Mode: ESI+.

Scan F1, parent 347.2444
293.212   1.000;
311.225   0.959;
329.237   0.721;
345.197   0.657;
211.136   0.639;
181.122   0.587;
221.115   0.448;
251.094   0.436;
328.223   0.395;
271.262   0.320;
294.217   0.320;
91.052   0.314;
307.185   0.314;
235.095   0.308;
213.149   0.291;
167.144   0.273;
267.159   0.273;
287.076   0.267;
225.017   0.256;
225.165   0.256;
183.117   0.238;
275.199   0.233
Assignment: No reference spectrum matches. Formula: undetermined. Neutral losses: 2 H2O to 311.225, 3 H2O to 293.212. It comes off at 4.2 min.

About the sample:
Organism: Homo sapiens
MS platform: maXis
Preparation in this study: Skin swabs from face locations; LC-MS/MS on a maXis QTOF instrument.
This injection: material: facial skin swab; treatment: Colgate facial cleanser; time: day 14, 24 hours after use
Dataset: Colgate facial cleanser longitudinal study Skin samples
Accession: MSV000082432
